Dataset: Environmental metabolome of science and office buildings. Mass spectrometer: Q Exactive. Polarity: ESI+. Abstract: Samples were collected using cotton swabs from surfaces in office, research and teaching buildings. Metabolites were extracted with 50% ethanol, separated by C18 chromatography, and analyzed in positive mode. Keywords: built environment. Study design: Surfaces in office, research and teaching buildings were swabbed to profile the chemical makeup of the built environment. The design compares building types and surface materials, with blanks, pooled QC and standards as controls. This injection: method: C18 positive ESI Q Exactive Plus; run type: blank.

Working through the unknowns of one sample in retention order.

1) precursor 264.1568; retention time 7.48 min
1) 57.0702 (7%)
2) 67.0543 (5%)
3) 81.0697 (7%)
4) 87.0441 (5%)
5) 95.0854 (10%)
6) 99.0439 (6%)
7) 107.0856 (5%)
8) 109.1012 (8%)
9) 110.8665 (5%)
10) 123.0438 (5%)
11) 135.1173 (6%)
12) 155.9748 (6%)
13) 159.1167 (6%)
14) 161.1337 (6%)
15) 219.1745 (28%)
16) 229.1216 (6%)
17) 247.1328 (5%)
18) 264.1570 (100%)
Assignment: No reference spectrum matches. No confident formula. Fragments with one fitting formula: 109.1012 C8H13+, 107.0856 C8H11+, 99.0439 C5H7O2+, 95.0854 C7H11+, 87.0441 C4H7O2+, 81.0697 C6H9+, 67.0543 C5H7+, 57.0702 C4H9+.

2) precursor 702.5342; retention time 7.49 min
1) 87.0440 (10%) <C4H7O2+>
2) 89.0596 (100%) <C4H9O2+>
3) 133.0858 (70%) <C6H13O3+>
4) 177.1120 (24%) <C8H17O4+>
5) 503.3070 (18%) <C22H47O12+>
Assignment: Tentative composition C35H76NO12+.
Chance of each structure for C35H72O12 [M+NH4]+: 0.41 CCCCCCCCCCCCCOCCOCCOCCOCCOCCOCCOCCOCCOCCOCCOCCO | 0.59 not listed

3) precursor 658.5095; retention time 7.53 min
1) 87.0442 (7%) <C4H7O2+>
2) 89.0596 (100%) <C4H9O2+>
3) 130.0863 (4%)
4) 133.0858 (58%) <C6H13O3+>
5) 177.1122 (17%) <C8H17O4+>
6) 459.2818 (14%)
Assignment: C33H72NO11+; most likely C33H68O11 as [M+NH4]+. No structure assigned. Likely class: Organooxygen compounds.
Chance of each structure for C33H68O11 [M+NH4]+: 0.23 C13-Alcohol-10-ethoxylate, CCCCCCCCCCCCCOCCOCCOCCOCCOCCOCCOCCOCCOCCOCCO | 0.20 CCCCCCCCCCCC(C)OCCOCCOCCOCCOCCOCCOCCOCCOCCOCCO | 0.05 CC(C)CCCCCCCCCCOCCOCCOCCOCCOCCOCCOCCOCCOCCOCCO | 0.52 not listed

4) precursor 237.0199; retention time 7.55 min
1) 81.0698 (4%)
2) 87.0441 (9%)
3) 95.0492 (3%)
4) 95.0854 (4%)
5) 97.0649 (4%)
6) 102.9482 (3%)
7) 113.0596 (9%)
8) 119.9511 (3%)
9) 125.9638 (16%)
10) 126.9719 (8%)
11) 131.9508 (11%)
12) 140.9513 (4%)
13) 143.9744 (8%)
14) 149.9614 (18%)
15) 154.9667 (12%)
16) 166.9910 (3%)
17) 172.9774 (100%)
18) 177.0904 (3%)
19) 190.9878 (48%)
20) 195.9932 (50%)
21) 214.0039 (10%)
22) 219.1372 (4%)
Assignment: Reads as inorganic or metal-containing ion.

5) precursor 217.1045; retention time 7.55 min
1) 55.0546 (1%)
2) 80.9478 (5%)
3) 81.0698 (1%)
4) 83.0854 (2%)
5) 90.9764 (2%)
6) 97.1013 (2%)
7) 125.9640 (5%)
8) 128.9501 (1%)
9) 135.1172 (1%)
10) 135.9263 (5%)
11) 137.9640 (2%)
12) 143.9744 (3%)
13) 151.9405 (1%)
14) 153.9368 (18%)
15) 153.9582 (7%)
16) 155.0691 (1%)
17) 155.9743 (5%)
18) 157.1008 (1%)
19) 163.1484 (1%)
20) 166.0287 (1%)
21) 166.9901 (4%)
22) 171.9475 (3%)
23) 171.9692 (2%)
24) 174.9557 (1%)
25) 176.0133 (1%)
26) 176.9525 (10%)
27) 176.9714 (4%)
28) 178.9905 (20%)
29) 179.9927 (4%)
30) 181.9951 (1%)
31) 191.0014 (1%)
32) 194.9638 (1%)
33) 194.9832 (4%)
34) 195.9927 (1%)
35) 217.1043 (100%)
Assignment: Reads as inorganic or metal-containing ion. A better scan would help confirm this.

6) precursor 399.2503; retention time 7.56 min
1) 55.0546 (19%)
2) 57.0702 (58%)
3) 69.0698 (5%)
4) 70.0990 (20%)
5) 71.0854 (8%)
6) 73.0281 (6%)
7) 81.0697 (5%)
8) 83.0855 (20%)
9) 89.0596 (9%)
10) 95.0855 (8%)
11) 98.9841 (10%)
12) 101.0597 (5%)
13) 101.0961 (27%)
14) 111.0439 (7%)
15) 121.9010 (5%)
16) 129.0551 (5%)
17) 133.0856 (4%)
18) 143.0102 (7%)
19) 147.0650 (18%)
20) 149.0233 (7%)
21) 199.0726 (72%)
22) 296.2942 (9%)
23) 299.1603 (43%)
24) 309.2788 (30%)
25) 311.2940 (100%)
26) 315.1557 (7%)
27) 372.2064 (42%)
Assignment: The ion is C18H40O7P+.

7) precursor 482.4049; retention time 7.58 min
1) 89.0596 (100%)
2) 130.0859 (4%)
3) 133.0858 (66%)
4) 177.1119 (24%)
5) 239.1487 (6%) <C10H23O6+>
6) 283.1748 (61%) <C12H27O7+>
7) 284.1781 (6%)
Assignment: C25H56NO7+; most likely C25H52O7 as [M+NH4]+. No structure assigned. Likely class: Organooxygen compounds.
Chance of each structure for C25H52O7 [M+NH4]+: 0.27 CCCCCCCCCCCCCOCCOCCOCCOCCOCCOCCO | 0.08 CCCCCCCCCCCC(C)OCCOCCOCCOCCOCCOCCO (in silico) | 0.65 not listed

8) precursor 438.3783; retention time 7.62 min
1) 57.0701 (4%) <C4H9+>
2) 89.0596 (94%)
3) 130.0862 (7%)
4) 133.0858 (68%)
5) 177.1120 (12%)
6) 195.1227 (3%)
7) 239.1486 (100%) <C10H23O6+>
8) 240.1521 (7%)
Assignment: C23H52NO6+; most likely C23H48O6 as [M+NH4]+. No structure assigned. Likely class: Organooxygen compounds.
Chance of each structure for C23H48O6 [M+NH4]+: 0.20 2-[2-[2-[2-(2-tridecoxyethoxy)ethoxy]ethoxy]ethoxy]ethanol, CCCCCCCCCCCCCOCCOCCOCCOCCOCCO | 0.11 CCCCCCCCCCCC(C)OCCOCCOCCOCCOCCO (in silico) | 0.69 not listed

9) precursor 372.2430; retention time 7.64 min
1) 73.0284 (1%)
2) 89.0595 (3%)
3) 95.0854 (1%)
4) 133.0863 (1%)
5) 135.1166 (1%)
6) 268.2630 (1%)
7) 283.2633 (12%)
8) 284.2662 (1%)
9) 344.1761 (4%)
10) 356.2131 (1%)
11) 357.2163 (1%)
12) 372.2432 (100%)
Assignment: Tentative composition C25H30N3+.

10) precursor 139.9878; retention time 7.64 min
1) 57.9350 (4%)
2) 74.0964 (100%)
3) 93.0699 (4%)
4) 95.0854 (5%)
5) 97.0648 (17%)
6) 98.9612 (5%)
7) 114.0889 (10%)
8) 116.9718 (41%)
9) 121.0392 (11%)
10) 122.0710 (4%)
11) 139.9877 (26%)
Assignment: Reads as inorganic or metal-containing ion. A better scan would help confirm this.

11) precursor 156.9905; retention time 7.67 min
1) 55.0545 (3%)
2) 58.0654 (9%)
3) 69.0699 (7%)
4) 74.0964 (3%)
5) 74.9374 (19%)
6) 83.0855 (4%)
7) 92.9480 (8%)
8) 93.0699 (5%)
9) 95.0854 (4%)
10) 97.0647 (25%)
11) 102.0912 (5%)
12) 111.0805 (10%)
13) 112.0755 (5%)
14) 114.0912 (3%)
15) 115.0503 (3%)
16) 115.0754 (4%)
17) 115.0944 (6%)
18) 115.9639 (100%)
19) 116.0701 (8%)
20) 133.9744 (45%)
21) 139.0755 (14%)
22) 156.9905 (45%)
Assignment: Reads as inorganic or metal-containing ion. A better scan would help confirm this.

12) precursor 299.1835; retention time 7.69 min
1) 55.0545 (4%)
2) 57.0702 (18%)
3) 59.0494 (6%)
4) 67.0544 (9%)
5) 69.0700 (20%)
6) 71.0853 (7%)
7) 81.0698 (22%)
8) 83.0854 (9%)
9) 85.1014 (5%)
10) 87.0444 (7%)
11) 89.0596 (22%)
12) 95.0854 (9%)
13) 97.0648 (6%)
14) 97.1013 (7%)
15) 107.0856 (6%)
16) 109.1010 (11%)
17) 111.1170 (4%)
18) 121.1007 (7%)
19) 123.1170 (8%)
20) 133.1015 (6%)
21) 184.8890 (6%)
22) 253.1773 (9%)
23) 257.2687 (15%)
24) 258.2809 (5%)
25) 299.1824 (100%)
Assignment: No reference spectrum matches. No confident formula. Neutral losses: CH2O2 to 253.1773. Fragments with one fitting formula: 133.1015 C10H13+, 123.1170 C9H15+, 121.1007 C9H13+, 111.1170 C8H15+, 109.1010 C8H13+, 107.0856 C8H11+, 97.1013 C7H13+, 97.0648 C6H9O+, 95.0854 C7H11+, 89.0596 C4H9O2+, 87.0444 C4H7O2+, 85.1014 C6H13+, 83.0854 C6H11+, 81.0698 C6H9+, 71.0853 C5H11+, 69.0700 C5H9+, 67.0544 C5H7+, 59.0494 C3H7O+, 57.0702 C4H9+, 55.0545 C4H7+. Possible markers: 89.0596 (polyethylene glycol unit).

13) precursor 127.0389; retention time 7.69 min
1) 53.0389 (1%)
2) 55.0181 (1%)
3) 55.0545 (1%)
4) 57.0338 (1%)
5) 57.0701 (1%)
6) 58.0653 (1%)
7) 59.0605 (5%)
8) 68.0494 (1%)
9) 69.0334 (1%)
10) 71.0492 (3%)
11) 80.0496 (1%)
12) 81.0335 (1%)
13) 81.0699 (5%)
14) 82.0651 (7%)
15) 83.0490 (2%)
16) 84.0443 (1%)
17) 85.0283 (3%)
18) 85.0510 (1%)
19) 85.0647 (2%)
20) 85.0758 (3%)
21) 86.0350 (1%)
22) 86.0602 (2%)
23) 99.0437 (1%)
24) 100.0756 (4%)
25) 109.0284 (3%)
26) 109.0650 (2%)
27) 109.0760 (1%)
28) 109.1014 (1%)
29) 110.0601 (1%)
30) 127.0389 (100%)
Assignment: The ion is C6H7O3+.

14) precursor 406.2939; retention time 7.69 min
1) 57.0701 (5%) <C4H9+>
2) 71.0855 (4%)
3) 89.0595 (6%)
4) 149.0237 (4%)
5) 172.8775 (3%)
6) 225.1771 (4%)
7) 248.1621 (51%) <C13H23NNaO2+>
8) 266.1467 (6%)
9) 266.1726 (100%) <C13H25NNaO3+>
10) 267.1754 (7%)
11) 309.2593 (4%)
12) 365.1347 (39%)
13) 366.1376 (4%)
14) 389.8520 (4%)
15) 406.2921 (75%) <C22H41NNaO4+ (precursor)>
Assignment: Tentative composition C22H41NNaO4+.

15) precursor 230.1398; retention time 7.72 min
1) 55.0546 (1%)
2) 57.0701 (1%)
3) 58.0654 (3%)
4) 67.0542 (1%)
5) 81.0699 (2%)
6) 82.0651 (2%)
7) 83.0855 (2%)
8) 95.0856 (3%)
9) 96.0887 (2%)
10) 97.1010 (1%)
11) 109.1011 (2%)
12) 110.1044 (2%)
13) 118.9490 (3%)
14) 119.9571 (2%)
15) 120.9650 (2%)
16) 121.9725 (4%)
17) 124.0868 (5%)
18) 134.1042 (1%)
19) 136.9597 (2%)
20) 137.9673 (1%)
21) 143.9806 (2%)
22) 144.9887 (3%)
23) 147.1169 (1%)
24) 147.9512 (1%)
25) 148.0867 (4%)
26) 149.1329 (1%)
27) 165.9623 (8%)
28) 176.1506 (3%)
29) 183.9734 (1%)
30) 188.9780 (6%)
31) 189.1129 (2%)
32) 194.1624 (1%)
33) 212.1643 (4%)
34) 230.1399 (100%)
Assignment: Tentative composition C12H16N5+. Another ion of the same compound would help confirm this.
